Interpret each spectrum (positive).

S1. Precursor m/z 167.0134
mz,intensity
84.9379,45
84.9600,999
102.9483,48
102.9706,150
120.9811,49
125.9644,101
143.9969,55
Reads as inorganic or metal-containing ion. Retention 5.2 min.

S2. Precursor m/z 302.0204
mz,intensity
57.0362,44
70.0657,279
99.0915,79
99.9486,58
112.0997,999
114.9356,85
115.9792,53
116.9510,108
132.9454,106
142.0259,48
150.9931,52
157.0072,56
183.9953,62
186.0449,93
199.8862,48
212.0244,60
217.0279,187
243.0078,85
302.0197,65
By mass alone: 99.0915 C5H11N2+, 70.0657 C4H8N+. Retention 4.8 min.

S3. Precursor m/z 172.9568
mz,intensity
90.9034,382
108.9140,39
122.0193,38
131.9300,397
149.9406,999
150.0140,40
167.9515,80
Reads as inorganic or metal-containing ion. Retention 3.9 min.

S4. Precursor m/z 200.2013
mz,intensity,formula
57.0705,81,C4H9+
65.0419,36,
74.0604,54,C3H8NO+
88.0760,204,C4H10NO+
102.0915,100,C5H12NO+
116.1076,38,C6H14NO+
117.9598,40,
128.9509,88,
131.9749,50,
135.9465,31,
135.9698,36,
146.9617,44,
155.9754,85,
200.2011,999,precursor
[M+H]+ of C12H25NO; probably Dodecanamide, CCCCCCCCCCCC(N)=O or a near isomer. Likely class: Fatty Acyls. Retention 4.9 min.
Candidates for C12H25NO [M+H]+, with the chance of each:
- Dodecanamide, CCCCCCCCCCCC(N)=O 78%
- not listed 22%

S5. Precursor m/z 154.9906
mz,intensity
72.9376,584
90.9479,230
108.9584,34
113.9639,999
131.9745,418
Reads as inorganic or metal-containing ion. Retention 4.3 min.

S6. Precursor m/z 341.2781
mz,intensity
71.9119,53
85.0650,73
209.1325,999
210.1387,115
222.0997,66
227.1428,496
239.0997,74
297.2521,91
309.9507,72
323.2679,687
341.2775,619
Losses from the precursor: H2O to 323.2679. By mass alone: 85.0650 C5H9O+. Retention 3.6 min.

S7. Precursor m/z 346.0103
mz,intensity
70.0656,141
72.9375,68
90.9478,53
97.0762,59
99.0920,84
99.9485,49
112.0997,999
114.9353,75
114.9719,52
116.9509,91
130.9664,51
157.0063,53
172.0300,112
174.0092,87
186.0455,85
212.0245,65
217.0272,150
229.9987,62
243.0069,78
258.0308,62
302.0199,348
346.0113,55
Losses from the precursor: CO2 to 302.0199. By mass alone: 99.0920 C5H11N2+, 97.0762 C5H9N2+, 70.0656 C4H8N+. Retention 5.0 min.

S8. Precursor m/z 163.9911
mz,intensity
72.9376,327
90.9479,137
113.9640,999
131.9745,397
Reads as inorganic or metal-containing ion. Retention 5.2 min.

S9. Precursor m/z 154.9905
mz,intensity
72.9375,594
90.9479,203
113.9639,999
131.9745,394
Reads as inorganic or metal-containing ion. Retention 3.8 min.

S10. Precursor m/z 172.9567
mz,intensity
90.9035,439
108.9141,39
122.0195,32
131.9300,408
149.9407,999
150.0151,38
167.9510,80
Reads as inorganic or metal-containing ion. Retention 4.4 min.

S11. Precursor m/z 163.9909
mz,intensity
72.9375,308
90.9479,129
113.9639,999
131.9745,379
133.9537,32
Reads as inorganic or metal-containing ion. Retention 4.7 min.

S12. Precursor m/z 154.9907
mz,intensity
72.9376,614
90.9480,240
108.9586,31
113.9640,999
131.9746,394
Reads as inorganic or metal-containing ion. Retention 5.1 min.

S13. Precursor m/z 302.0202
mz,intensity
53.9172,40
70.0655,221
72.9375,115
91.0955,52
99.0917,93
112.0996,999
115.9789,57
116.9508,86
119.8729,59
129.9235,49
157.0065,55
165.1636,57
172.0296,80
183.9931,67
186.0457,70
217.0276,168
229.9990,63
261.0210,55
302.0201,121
By mass alone: 99.0917 C5H11N2+, 70.0655 C4H8N+. Retention 3.9 min.

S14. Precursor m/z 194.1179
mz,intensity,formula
58.0657,196,C3H8N+
58.9610,22,
84.9599,22,
107.0495,24,
135.0443,653,C8H7O2+
188.9247,40,
194.1179,999,precursor
[M]+ of C11H16NO2; best candidate, uncertain: (4-carboxyphenyl)methyl-trimethylazanium, C[N+](C)(C)Cc1ccc(C(=O)O)cc1. Retention 4.3 min.
Candidates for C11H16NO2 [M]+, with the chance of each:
- (4-carboxyphenyl)methyl-trimethylazanium, C[N+](C)(C)Cc1ccc(C(=O)O)cc1 57%
- (3-carboxyphenyl)methyl-trimethylazanium, C[N+](C)(C)Cc1cccc(C(=O)O)c1 6%
- not listed 37%

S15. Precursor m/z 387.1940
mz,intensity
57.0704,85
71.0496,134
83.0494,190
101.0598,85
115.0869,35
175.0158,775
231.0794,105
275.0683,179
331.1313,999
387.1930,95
Formula candidates: C24H28NaO3+, score 0.16. Losses from the precursor: C4H8 to 331.1313. By mass alone: 83.0494 C5H7O+, 71.0496 C4H7O+, 57.0704 C4H9+. Retention 4.3 min.

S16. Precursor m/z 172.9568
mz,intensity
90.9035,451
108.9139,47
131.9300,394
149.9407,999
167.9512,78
Reads as inorganic or metal-containing ion. Retention 4.8 min.

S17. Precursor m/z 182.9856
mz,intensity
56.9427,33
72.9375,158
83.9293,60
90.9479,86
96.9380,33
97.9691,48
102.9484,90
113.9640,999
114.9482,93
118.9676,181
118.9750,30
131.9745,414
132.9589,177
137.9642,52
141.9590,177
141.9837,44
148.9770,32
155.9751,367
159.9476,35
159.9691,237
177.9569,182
Reads as inorganic or metal-containing ion. Retention 4.9 min.

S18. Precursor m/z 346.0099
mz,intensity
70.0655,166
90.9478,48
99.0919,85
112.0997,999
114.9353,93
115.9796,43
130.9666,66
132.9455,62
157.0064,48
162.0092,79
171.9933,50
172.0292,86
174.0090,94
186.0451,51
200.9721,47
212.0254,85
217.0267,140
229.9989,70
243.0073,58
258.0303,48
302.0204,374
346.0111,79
Losses from the precursor: CO2 to 302.0204. By mass alone: 99.0919 C5H11N2+, 70.0655 C4H8N+. Retention 3.7 min.

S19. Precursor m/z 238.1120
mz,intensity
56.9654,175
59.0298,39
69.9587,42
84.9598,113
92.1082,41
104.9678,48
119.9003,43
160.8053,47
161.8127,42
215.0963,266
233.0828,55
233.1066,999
Reads as calcium adduct ion (CaC11H20NO2+). Retention 4.2 min.

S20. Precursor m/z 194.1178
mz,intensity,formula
58.0658,203,C3H8N+
58.9608,37,
107.0491,35,C7H7O+
129.9790,26,
135.0443,605,C8H7O2+
170.9138,19,
174.0128,28,
188.9246,29,
194.1178,999,precursor
[M]+ of C11H16NO2; best candidate, uncertain: (4-carboxyphenyl)methyl-trimethylazanium, C[N+](C)(C)Cc1ccc(C(=O)O)cc1. Retention 3.5 min.
Candidates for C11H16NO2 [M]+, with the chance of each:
- (4-carboxyphenyl)methyl-trimethylazanium, C[N+](C)(C)Cc1ccc(C(=O)O)cc1 57%
- (3-carboxyphenyl)methyl-trimethylazanium, C[N+](C)(C)Cc1cccc(C(=O)O)c1 6%
- not listed 37%

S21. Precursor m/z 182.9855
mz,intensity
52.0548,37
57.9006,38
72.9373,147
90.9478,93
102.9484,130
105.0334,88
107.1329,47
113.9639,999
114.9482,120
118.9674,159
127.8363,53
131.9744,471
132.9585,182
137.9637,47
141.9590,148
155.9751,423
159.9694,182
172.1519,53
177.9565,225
Reads as inorganic or metal-containing ion. Retention 4.1 min.

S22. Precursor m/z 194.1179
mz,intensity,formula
58.0657,191,C3H8N+
107.0491,28,C7H7O+
111.9685,55,
129.9793,23,
135.0443,683,C8H7O2+
188.9252,27,
194.1179,999,precursor
[M]+ of C11H16NO2; best candidate, uncertain: (4-carboxyphenyl)methyl-trimethylazanium, C[N+](C)(C)Cc1ccc(C(=O)O)cc1. Retention 5.0 min.
Candidates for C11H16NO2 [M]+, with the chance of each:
- (4-carboxyphenyl)methyl-trimethylazanium, C[N+](C)(C)Cc1ccc(C(=O)O)cc1 57%
- (3-carboxyphenyl)methyl-trimethylazanium, C[N+](C)(C)Cc1cccc(C(=O)O)c1 6%
- not listed 37%

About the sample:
Sample origin: Homo sapiens
Acquired on: Q Exactive
Study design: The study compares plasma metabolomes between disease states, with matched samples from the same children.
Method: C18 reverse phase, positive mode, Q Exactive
Extract: methanol-water 4:1
Material: blood plasma
Clinical group: convalescent (healthy)
Study: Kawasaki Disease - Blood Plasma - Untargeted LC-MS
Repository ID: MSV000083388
